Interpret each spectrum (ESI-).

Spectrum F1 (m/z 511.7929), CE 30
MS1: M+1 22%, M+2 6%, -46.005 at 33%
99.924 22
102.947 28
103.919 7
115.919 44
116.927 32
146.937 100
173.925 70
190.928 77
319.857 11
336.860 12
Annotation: Reads as inorganic or metal-containing ion. tR 2384 s.

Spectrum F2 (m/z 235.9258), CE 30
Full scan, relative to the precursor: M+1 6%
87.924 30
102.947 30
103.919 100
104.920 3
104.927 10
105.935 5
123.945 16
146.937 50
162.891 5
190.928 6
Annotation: Reads as inorganic or metal-containing ion. tR 2385 s.

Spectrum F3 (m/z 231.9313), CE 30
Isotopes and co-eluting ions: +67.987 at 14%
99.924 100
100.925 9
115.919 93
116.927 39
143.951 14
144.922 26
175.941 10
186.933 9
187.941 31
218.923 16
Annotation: Reads as inorganic or metal-containing ion. tR 2391 s.

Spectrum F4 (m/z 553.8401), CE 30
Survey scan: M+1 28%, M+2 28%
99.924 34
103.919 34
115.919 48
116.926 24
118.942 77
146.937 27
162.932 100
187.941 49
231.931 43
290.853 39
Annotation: Reads as inorganic or metal-containing ion. tR 2401 s.

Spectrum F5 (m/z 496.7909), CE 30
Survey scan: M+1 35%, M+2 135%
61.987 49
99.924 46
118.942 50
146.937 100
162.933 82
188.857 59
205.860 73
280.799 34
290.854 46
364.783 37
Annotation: Reads as inorganic or metal-containing ion. tR 2401 s.

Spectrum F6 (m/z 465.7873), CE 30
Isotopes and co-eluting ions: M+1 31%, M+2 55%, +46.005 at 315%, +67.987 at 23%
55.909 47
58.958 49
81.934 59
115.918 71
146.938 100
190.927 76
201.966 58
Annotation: Reads as inorganic or metal-containing ion. tR 2402 s.

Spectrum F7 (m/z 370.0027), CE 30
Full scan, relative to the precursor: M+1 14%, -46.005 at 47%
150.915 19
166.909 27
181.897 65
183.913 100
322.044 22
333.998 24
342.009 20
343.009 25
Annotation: Reads as inorganic or metal-containing ion. tR 2404 s.

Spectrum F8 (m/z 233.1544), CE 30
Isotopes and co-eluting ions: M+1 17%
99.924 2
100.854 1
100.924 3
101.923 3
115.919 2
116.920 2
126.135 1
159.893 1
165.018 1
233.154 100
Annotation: Reads as inorganic or metal-containing ion. tR 2408 s.

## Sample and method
Organism listed for the study: Reticulitermes speratus
Instrument: Q Exactive
Sample metadata: tissue: Queen food; organism: Reticulitermes speratus; isolate: QF_MT552
